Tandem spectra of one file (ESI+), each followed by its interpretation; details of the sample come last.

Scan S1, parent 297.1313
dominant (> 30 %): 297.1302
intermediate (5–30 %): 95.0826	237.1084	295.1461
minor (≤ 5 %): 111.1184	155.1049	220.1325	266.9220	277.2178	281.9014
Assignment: Likely formula C13H22O6 ([M+Na]+, ion C13H22NaO6+). RT = 4.3 min

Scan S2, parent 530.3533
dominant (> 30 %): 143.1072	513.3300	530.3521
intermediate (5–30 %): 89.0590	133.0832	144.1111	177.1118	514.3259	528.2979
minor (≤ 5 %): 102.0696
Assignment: Likely formula C24H48O11 ([M+NH4]+, ion C24H52NO11+). Class: Fatty Acyls. This scan alone may not settle the call. RT = 4.3 min.
Ranked candidates for C24H48O11 [M+NH4]+: 0.39 CCCCCC(=O)OCCOCCOCCOCCOCCOCCOCCOCCOCCO; 0.06 CCC(C)CC(=O)OCCOCCOCCOCCOCCOCCOCCOCCOCCO (in silico); 0.55 something else
Fragment ions: m/z 89.0590 C4H9O2+; m/z 143.1072 C8H15O2+; m/z 530.3521 precursor

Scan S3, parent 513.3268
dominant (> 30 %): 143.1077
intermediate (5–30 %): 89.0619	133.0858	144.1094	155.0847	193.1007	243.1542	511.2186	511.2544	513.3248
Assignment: Ion formula probably C24H49O11+. RT = 4.3 min

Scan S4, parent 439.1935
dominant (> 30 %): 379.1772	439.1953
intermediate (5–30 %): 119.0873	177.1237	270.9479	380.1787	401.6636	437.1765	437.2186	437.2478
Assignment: Ion formula probably C20H32NaO9+. RT = 4.3 min

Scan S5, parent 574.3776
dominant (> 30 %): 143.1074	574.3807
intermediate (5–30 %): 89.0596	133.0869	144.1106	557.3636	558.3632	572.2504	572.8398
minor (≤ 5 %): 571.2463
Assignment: Ion formula C26H56NO12+; adduct and structure open. This scan alone may not settle the call. RT = 4.3 min

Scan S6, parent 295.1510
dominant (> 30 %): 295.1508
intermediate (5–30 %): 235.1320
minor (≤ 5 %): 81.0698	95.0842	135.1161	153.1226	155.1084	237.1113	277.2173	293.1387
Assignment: Likely formula C14H24O5 ([M+Na]+, ion C14H24NaO5+). This scan alone may not settle the call. RT = 4.3 min.
Ranked candidates for C14H24O5 [M+Na]+: 0.13 CC(=O)OC1CC(C(C)(C)O)C(OC(C)=O)CC1C; 0.03 CC(=O)OC1CC(C(C)C)CC(OC(C)=O)C1CO (in silico); 0.84 something else
Fragment ions: m/z 81.0698 C6H9+; m/z 135.1161 C10H15+ (C4H9NaO5 lost); m/z 235.1320 C14H19O3+ (H5NaO2 lost); m/z 295.1508 precursor

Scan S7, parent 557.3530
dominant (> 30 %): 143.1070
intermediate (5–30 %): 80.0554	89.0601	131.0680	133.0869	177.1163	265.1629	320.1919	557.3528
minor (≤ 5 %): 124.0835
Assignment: Likely formula C26H52O12 ([M+H]+, ion C26H53O12+). RT = 4.3 min.
Fragment ions: m/z 89.0601 C4H9O2+; m/z 143.1070 C8H15O2+; m/z 265.1629 C12H25O6+; m/z 557.3528 precursor

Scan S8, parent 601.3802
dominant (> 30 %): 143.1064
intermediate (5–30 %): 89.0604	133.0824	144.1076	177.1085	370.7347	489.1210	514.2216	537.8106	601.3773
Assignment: Ion formula probably C28H57O13+. RT = 4.4 min.
Fragment ions: m/z 89.0604 C4H9O2+; m/z 143.1064 C8H15O2+; m/z 601.3773 precursor

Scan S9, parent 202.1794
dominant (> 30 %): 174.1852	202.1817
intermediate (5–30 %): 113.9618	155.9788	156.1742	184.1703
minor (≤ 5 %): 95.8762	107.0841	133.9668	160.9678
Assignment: Neutral losses: CO to 174.1852, CH2O2 to 156.1742. Tentative formulas, best first: C11H24NO2+ 0.90. Top candidate: [M+H]+ of C11H23NO2. Assuming C11H24NO2+: main product ions: 184.1703 C11H22NO+, 174.1852 C10H24NO+, 156.1742 C10H22N+. RT = 4.4 min

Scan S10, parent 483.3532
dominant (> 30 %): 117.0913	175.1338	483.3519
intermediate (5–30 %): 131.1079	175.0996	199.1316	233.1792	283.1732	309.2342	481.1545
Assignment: Ion formula probably C24H51O9+. This scan alone may not settle the call. RT = 4.4 min

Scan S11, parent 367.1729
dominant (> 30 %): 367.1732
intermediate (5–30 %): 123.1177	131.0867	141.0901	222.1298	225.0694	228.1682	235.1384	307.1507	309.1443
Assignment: Neutral losses: C2H4O2 to 307.1507. RT = 4.4 min

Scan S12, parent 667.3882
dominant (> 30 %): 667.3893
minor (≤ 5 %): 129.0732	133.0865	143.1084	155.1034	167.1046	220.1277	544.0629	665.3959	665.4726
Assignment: Ion formula probably C30H60NaO14+. Another ion of the same compound would help confirm this. RT = 4.4 min

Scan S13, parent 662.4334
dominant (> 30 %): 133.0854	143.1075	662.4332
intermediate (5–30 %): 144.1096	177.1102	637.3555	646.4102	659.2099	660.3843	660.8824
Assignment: Ion formula probably C30H64NO14+. RT = 4.4 min

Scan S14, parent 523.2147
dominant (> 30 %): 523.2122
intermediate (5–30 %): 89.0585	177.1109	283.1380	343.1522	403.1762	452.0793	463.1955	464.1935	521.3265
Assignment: Ion formula probably C24H36NaO11+. RT = 4.4 min

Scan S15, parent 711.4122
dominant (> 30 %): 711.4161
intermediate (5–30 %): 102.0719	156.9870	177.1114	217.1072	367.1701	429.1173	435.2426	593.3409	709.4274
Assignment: Ion formula probably C32H64NaO15+. Another ion of the same compound would help confirm this. RT = 4.5 min

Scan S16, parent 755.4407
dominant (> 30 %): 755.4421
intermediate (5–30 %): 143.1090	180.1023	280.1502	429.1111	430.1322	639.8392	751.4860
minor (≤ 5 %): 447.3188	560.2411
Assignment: Ion formula probably C34H68NaO16+. Another ion of the same compound would help confirm this. RT = 4.5 min

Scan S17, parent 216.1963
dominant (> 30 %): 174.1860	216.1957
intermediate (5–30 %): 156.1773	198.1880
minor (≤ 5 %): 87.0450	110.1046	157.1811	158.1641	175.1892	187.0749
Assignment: Likely formula C12H25NO2 ([M+H]+, ion C12H26NO2+). This scan alone may not settle the call. RT = 4.5 min.
Ranked candidates for C12H25NO2 [M+H]+: 0.13 CC(=O)NCCCCCCCCCCO (in silico); 0.04 CCCCCCCCN(CCO)C(C)=O (in silico); 0.83 something else
Fragment ions: m/z 174.1860 C10H24NO+ (C2H2O lost); m/z 216.1957 precursor

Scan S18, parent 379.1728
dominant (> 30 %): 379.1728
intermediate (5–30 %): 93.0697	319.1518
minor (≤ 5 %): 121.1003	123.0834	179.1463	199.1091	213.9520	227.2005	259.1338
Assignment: Ion formula probably C18H28NaO7+. RT = 4.5 min.
Fragment ions: m/z 93.0697 C7H9+; m/z 121.1003 C9H13+; m/z 199.1091 C12H16NaO+ (C6H12O6 lost); m/z 227.2005 C14H27O2+ (C4HNaO5 lost); m/z 259.1338 C16H19O3+ (C2H9NaO4 lost); m/z 319.1518 C16H24NaO5+ (C2H4O2 lost); m/z 379.1728 precursor

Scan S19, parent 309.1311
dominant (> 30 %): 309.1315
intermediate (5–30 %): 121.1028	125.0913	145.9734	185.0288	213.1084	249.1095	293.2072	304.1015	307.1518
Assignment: Ion formula probably C14H22NaO6+. RT = 4.5 min

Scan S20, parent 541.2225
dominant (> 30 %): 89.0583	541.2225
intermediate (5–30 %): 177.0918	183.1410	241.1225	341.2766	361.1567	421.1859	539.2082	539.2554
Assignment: Neutral losses: C6H12O6 to 361.1567. RT = 4.5 min

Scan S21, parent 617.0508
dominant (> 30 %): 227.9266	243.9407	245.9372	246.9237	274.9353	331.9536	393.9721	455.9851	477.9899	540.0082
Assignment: Likely inorganic or metal-containing ion. This scan alone may not settle the call. RT = 4.6 min

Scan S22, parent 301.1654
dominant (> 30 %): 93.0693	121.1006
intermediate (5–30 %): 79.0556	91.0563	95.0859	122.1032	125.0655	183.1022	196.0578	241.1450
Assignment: Ion formula probably C15H25O6+. RT = 4.6 min.
Fragment ions: m/z 93.0693 C7H9+; m/z 95.0859 C7H11+; m/z 121.1006 C9H13+ (C6H12O6 lost); m/z 183.1022 C10H15O3+ (C5H10O3 lost)

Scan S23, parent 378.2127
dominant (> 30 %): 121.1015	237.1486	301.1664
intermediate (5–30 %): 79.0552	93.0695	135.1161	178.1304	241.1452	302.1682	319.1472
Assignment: Ion formula probably C17H32NO8+. This scan alone may not settle the call. RT = 4.6 min.
Fragment ions: m/z 93.0695 C7H9+; m/z 121.1015 C9H13+; m/z 135.1161 C10H15+; m/z 237.1486 C14H21O3+ (C3H11NO5 lost); m/z 241.1452 C16H19NO+•

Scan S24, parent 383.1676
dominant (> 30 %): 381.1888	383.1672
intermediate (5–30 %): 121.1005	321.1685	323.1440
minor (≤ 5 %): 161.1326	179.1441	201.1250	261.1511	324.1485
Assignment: Likely formula C17H28O8 ([M+Na]+, ion C17H28NaO8+). RT = 4.6 min

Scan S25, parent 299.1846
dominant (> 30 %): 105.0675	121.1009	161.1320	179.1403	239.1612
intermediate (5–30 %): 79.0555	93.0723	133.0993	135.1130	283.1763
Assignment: Ion formula C16H27O5+; adduct and structure open. RT = 4.6 min

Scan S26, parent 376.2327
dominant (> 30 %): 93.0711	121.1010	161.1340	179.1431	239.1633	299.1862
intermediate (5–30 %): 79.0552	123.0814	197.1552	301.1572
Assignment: Likely formula C18H30O7 ([M+NH4]+, ion C18H34NO7+). This scan alone may not settle the call. RT = 4.6 min.
Fragment ions: m/z 121.1010 C9H13+; m/z 179.1431 C12H19O+ (C6H15NO6 lost); m/z 239.1633 C14H23O3+ (C4H11NO4 lost); m/z 299.1862 C16H27O5+ (C2H7NO2 lost)

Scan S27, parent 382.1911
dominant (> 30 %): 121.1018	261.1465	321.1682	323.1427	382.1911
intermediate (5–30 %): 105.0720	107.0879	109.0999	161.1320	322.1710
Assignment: Small ions: 161.1320 C12H17+, 121.1018 C9H13+. RT = 4.6 min

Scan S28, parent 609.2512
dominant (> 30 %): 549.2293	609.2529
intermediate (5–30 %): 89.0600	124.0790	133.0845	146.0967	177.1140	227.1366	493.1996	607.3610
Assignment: Ion formula probably C28H42NaO13+. This scan alone may not settle the call. RT = 4.7 min

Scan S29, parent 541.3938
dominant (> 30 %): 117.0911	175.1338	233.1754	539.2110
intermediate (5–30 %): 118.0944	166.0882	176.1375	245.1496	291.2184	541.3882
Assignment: [M+H]+ of C27H56O10, probably PPG (9), CC(O)COC(C)COC(C)COC(C)COC(C)COC(C)COC(C)COC(C)COC(C)CO. RT = 4.7 min

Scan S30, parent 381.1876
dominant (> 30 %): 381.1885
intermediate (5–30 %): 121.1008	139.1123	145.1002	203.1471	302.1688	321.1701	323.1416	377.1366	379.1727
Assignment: Ion formula C18H30NaO7+; adduct and structure open. This scan alone may not settle the call. RT = 4.8 min

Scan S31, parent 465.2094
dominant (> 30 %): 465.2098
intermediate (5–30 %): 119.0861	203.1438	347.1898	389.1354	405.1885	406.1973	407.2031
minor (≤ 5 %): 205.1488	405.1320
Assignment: Ion formula probably C22H34NaO9+. RT = 4.8 min

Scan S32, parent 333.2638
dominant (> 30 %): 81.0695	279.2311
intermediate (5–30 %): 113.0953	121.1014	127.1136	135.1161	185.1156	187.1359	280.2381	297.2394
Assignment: Likely formula C18H36O5 ([M+H]+, ion C18H37O5+). Class: Fatty Acyls. RT = 4.8 min.
Fragment ions: m/z 81.0695 C6H9+; m/z 113.0953 C7H13O+; m/z 121.1014 C9H13+; m/z 135.1161 C10H15+ (C8H22O5 lost); m/z 279.2311 C18H31O2+ (3 H2O lost)

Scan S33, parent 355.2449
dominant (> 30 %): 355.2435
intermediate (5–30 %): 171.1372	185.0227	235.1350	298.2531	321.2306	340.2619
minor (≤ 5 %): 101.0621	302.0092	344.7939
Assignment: Ion formula probably C18H36NaO5+. Another ion of the same compound would help confirm this. RT = 4.8 min

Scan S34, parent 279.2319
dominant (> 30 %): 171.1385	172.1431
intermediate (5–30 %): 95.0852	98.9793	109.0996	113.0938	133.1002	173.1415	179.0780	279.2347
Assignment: Likely formula C18H30O2 ([M+H]+, ion C18H31O2+). This scan alone may not settle the call. RT = 4.8 min.
Fragment ions: m/z 95.0852 C7H11+ (C11H20O2 lost); m/z 171.1385 C10H19O2+ (C8H12 lost)

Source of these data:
Source: Homo sapiens
MS platform: maXis
Study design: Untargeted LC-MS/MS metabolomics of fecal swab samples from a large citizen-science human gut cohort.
Clinical group: unhealthy (not otherwise specified)
Extract: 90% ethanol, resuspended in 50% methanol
Material: feces
Title: AmericanGut3K dataset
Repository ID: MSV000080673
